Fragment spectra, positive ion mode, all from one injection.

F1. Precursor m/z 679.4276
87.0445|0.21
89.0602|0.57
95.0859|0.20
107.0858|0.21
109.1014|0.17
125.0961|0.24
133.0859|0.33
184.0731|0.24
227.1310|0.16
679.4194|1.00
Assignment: Low-mass fragments fit 109.1014 C8H13+, 107.0858 C8H11+, 95.0859 C7H11+, 89.0602 C4H9O2+, 87.0445 C4H7O2+. Commonly read as 89.0602 (polyethylene glycol unit), though other structures fit. Observed at 5.2 min.

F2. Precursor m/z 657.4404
89.0602|0.85 "C4H9O2+"
95.0859|0.53 "C7H11+"
101.0600|1.00 "C5H9O2+"
107.0857|0.52 "C8H11+"
109.1014|0.49 "C8H13+"
125.0962|0.45
133.0859|0.51
227.1309|0.54
259.1693|0.40 "C17H23O2+"
657.4416|0.57 "C32H65O13+ precursor"
Assignment: Tentatively CCCCCCCCCC(=O)OCCOCCOCCOCCOCCOCCOCCOCCOCCOCCOCCO (C32H64O13, [M+H]+). This scan alone may not settle the call. Observed at 5.2 min.
Possible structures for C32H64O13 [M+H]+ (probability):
  CCCCCCCCCC(=O)OCCOCCOCCOCCOCCOCCOCCOCCOCCOCCOCCO 0.64
  something else 0.36

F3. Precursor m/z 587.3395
89.0601|0.42 "C4H9O2+"
95.0859|0.27 "C7H11+"
97.1015|0.45 "C7H13+"
107.0858|0.33 "C8H11+"
109.1014|0.39 "C8H13+"
125.0962|0.87
189.1119|0.71 "C9H17O4+"
199.1720|0.31
227.1274|1.00 "C12H19O4+"
399.2377|0.40 "C21H35O7+ (C9H16O4 lost)"
Assignment: Ion formula probably C30H51O11+. Observed at 5.1 min.

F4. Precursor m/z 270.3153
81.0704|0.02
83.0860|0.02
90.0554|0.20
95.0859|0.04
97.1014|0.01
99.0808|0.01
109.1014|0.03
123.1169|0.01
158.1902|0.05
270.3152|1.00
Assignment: Ion formula C18H40N+; adduct and structure open. Observed at 5.2 min.

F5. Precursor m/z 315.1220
95.0494|0.01
105.0337|0.18 "C7H5O+"
106.0370|0.01
149.0595|1.00 "C9H9O2+ (C9H10O3 lost)"
150.0628|0.12
187.1115|0.13 "C13H15O+ (C5H4O4 lost)"
188.1148|0.02
199.1113|0.01
Assignment: [M+H]+ of C18H18O5; probably Diethylene glycol dibenzoate, O=C(OCCOCCOC(=O)c1ccccc1)c1ccccc1 or a near isomer. Observed at 5.2 min.
Possible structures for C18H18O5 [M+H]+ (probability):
  Diethylene glycol dibenzoate, O=C(OCCOCCOC(=O)c1ccccc1)c1ccccc1 0.42
  something else 0.58

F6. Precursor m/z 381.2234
81.0704|0.13 "C6H9+"
89.0602|0.13 "C4H9O2+"
93.0703|0.09 "C7H9+"
95.0860|0.15 "C7H11+"
99.0445|0.08 "C5H7O2+"
107.0858|0.09 "C8H11+"
109.1015|0.12 "C8H13+"
121.1014|0.09 "C9H13+"
135.0804|0.10 "C9H11O+"
381.2238|1.00 "C19H34NaO6+ precursor"
Assignment: Ion formula probably C19H34NaO6+. This ion alone may not settle the call. Observed at 5.1 min.

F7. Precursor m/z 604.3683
89.0601|0.65 "C4H9O2+"
95.0859|0.31 "C7H11+"
97.1015|0.43 "C7H13+"
107.0870|0.34
109.1014|0.28 "C8H13+"
125.0961|0.69
133.0859|0.38
189.1118|0.59 "C9H17O4+"
227.1273|1.00 "C12H19O4+"
399.2360|0.27
Assignment: Ion formula probably C30H54NO11+. Observed at 5.1 min.

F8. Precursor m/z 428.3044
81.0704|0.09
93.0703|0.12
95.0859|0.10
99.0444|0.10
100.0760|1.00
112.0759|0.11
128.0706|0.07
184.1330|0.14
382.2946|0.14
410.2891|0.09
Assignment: Low-mass fragments fit 112.0759 C6H10NO+, 100.0760 C5H10NO+, 99.0444 C5H7O2+, 95.0859 C7H11+, 93.0703 C7H9+, 81.0704 C6H9+. Observed at 5.1 min.

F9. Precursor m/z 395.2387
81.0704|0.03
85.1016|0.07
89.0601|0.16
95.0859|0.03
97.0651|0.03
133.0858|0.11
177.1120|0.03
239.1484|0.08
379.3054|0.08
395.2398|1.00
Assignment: Low-mass fragments fit 97.0651 C6H9O+, 95.0859 C7H11+, 89.0601 C4H9O2+, 85.1016 C6H13+, 81.0704 C6H9+. Commonly read as 89.0601 (polyethylene glycol unit), though other structures fit. Observed at 5.1 min.

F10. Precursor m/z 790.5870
87.0445|0.12 "C4H7O2+"
89.0602|0.16 "C4H9O2+"
115.0756|0.15 "C6H11O2+"
117.0911|1.00 "C6H13O2+"
125.0962|0.14
175.1327|0.42 "C9H19O3+"
189.1120|0.11 "C9H17O4+"
227.1273|0.21 "C12H19O4+"
233.1745|0.15 "C12H25O4+"
447.3464|0.11
Assignment: C39H84NO14+; most likely C39H80O14 as [M+NH4]+. No structure assigned. This scan alone may not settle the call. Observed at 5.1 min.
Possible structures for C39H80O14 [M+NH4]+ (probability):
  CCCCCCCCCCCCCOCCOCCOCCOCCOCCOCCOCCOCCOCCOCCOCCOCCOCCO 0.32
  CC(C)CCCCCCCCCCOCCOCCOCCOCCOCCOCCOCCOCCOCCOCCOCCOCCOCCO 0.04
  something else 0.64

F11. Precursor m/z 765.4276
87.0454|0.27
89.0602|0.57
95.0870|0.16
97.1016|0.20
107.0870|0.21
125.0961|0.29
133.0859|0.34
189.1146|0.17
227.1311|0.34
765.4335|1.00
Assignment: Low-mass fragments fit 97.1016 C7H13+, 89.0602 C4H9O2+. Commonly read as 89.0602 (polyethylene glycol unit), though other structures fit. Observed at 5.2 min.

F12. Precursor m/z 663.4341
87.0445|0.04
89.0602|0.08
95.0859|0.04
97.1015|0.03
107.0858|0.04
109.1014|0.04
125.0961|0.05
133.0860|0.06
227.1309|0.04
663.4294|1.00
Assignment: Low-mass fragments fit 109.1014 C8H13+, 107.0858 C8H11+, 97.1015 C7H13+, 95.0859 C7H11+, 89.0602 C4H9O2+, 87.0445 C4H7O2+. Commonly read as 89.0602 (polyethylene glycol unit), though other structures fit. Observed at 5.1 min.

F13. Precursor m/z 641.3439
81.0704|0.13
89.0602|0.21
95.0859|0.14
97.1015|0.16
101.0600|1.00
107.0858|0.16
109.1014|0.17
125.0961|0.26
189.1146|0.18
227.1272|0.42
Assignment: Low-mass fragments fit 109.1014 C8H13+, 107.0858 C8H11+, 101.0600 C5H9O2+, 97.1015 C7H13+, 95.0859 C7H11+, 89.0602 C4H9O2+, 81.0704 C6H9+. Commonly read as 89.0602 (polyethylene glycol unit), though other structures fit. Tentative formulas, best first: C35H49N2O9+ 0.10. Observed at 5.1 min.

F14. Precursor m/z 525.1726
81.0704|0.47 "C6H9+"
89.0602|0.74 "C4H9O2+"
95.0859|0.69 "C7H11+"
99.0444|0.48 "C5H7O2+"
101.0601|1.00 "C5H9O2+"
107.0858|0.60 "C8H11+"
109.1014|0.61 "C8H13+"
121.1012|0.43 "C9H13+"
125.0961|0.61
199.1688|0.72 "C12H23O2+"
Assignment: C26H30NaO10+; most likely C26H30O10 as [M+Na]+. No structure assigned. This ion alone may not settle the call. Observed at 5.1 min.

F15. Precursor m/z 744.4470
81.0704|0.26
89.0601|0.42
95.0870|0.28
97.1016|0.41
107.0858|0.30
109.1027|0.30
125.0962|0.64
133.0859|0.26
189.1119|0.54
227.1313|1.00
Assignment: Low-mass fragments fit 107.0858 C8H11+, 97.1016 C7H13+, 89.0601 C4H9O2+, 81.0704 C6H9+. Commonly read as 89.0601 (polyethylene glycol unit), though other structures fit. Observed at 5.2 min.

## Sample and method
Listed for the study as a whole: Homo sapiens, environmental samples
Mass spectrometer: Orbitrap (Q-Exactive)
Study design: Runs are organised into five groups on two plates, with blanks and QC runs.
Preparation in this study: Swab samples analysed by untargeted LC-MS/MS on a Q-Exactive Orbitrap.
Material: swab
